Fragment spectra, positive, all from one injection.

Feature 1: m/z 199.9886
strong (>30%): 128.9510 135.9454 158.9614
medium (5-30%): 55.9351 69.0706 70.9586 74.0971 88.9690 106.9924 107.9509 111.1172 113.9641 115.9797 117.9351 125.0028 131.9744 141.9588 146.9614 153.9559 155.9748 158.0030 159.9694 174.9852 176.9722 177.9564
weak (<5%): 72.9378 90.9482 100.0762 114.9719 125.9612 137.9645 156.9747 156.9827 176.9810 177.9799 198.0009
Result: Reads as inorganic or metal-containing ion. Retention time: 2.0 min.

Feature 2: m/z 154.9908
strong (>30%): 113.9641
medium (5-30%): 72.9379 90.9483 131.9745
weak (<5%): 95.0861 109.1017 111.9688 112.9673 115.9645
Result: Reads as inorganic or metal-containing ion. Retention time: 1.5 min.

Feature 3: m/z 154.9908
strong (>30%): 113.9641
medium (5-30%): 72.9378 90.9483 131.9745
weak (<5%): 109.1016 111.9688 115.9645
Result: Reads as inorganic or metal-containing ion. Retention time: 2.4 min.

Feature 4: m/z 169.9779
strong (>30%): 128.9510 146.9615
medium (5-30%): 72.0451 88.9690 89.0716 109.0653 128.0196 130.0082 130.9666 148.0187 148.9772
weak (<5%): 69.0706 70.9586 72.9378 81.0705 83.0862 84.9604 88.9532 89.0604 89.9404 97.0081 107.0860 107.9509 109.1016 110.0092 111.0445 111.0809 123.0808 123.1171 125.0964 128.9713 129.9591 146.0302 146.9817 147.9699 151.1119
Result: Likely iron adduct ion: FeC4H6N2O2+. Retention time: 2.0 min.

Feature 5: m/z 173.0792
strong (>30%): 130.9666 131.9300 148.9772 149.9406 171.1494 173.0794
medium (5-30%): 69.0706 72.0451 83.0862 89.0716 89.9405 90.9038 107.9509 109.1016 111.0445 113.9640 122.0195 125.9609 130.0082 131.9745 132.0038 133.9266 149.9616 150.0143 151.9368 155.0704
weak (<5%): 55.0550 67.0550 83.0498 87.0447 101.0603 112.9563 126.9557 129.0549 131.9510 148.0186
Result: Best ion formula, uncertain: C6H14NaO4+. This spectrum alone may not be enough to confirm it. Some main peaks are unassigned, so the spectrum may be mixed. Retention time: 1.9 min.

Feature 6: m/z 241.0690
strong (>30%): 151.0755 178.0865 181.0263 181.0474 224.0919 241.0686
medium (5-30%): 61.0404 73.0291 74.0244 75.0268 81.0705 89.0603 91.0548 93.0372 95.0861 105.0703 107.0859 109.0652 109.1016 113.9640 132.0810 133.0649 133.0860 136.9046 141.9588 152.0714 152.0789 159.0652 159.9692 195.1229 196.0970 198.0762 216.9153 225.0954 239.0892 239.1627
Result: Likely formula C9H14O6 ([M+Na]+, ion C9H14NaO6+). Some main peaks are unassigned, so the spectrum may be mixed. Retention time: 1.5 min.

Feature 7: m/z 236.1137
strong (>30%): 159.0653 [C7H11O4+ (loss of C2H7NO2)] 213.9230
medium (5-30%): 57.0342 [C3H5O+] 90.9772 113.9639 160.0687 183.9123
weak (<5%): 55.9352 84.9604 117.0549 134.9040 169.9334 179.1067 193.9305 201.9227 211.9284 212.9154 214.9148 217.1071 231.9331
Result: [M+NH4]+ of C9H14O6; a weak lead is triacetin, CC(=O)OCC(COC(C)=O)OC(C)=O or something close to it. Retention time: 2.0 min.
Possible structures for C9H14O6 [M+NH4]+ (probability): triacetin, CC(=O)OCC(COC(C)=O)OC(C)=O (0.47); none of these (0.53)

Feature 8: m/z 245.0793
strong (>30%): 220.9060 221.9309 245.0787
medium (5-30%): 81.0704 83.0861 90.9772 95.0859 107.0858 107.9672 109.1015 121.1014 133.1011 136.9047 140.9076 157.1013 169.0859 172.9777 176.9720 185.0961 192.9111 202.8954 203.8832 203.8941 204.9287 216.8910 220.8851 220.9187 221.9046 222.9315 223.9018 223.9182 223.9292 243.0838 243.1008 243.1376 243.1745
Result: Ion formula C12H14NaO4+; adduct and structure open. This ion alone may not settle the call. Some main peaks are unassigned, so the spectrum may be mixed. Retention time: 2.0 min.

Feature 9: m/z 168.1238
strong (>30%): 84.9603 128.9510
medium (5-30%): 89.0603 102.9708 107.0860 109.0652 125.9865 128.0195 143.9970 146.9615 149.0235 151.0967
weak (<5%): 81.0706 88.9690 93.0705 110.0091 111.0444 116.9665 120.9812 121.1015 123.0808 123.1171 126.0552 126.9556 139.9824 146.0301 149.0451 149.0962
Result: Likely formula C6H14O4 ([M+NH4]+, ion C6H18NO4+). Some main peaks are unassigned, so the spectrum may be mixed. Retention time: 1.6 min.

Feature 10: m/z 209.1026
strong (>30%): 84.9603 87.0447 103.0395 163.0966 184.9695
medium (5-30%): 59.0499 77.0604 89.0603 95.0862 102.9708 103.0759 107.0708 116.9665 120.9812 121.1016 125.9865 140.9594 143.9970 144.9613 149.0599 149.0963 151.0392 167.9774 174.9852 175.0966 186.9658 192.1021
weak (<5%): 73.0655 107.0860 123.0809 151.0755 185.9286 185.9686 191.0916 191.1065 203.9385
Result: Ion formula C8H17O6+; adduct and structure open. Retention time: 2.4 min.

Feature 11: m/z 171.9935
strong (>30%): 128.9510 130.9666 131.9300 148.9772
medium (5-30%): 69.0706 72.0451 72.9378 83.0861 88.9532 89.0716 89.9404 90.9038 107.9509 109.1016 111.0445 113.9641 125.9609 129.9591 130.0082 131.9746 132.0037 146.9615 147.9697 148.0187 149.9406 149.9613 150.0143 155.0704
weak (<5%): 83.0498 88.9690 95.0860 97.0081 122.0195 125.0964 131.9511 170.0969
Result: Likely iron adduct ion: FeC4H8N2O2+. Retention time: 1.9 min.

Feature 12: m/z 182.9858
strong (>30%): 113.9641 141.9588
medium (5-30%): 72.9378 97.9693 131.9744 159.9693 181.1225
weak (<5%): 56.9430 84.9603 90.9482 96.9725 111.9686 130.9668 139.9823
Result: Reads as inorganic or metal-containing ion. Retention time: 2.4 min.

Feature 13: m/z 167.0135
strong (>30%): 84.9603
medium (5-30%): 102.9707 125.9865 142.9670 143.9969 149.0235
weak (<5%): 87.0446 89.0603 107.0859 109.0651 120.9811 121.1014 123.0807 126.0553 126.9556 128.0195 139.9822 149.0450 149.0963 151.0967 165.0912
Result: Reads as inorganic or metal-containing ion. Retention time: 1.5 min.

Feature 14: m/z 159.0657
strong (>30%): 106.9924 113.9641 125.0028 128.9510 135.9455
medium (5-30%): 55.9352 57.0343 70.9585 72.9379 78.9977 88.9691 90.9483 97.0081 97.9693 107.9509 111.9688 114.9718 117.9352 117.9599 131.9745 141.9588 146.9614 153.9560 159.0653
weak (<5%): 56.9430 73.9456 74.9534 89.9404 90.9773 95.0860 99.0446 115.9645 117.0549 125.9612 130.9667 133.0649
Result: Ion formula C7H11O4+; adduct and structure open. Possibly formed in the source. Some main peaks are unassigned, so the spectrum may be mixed. Retention time: 2.4 min.

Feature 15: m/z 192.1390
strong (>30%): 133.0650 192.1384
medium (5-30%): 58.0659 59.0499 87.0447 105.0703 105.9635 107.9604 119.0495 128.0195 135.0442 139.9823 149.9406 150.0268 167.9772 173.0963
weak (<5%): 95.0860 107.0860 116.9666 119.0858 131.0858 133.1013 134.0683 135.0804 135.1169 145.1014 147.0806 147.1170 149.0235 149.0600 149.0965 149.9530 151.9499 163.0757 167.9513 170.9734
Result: Likely formula C12H17NO ([M+H]+, ion C12H18NO+). Retention time: 2.4 min.

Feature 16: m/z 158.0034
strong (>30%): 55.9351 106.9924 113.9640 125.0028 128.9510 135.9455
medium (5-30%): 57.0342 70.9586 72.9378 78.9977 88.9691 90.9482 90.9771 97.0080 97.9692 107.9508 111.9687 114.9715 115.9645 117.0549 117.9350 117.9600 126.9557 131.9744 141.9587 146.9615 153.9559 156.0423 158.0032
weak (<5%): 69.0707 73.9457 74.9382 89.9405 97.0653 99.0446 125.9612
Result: Reads as inorganic or metal-containing ion. This scan alone may not settle the call. Retention time: 2.4 min.

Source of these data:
MS platform: Q Exactive HF-X
Study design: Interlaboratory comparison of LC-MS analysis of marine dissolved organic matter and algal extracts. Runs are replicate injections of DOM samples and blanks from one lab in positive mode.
Method: positive mode, MS2, Q Exactive HF-X
Run type: blank
Dataset: DOM Interlab-LCMS 2021 - lab 18
Keywords: DOM, Interlab LCMS
MassIVE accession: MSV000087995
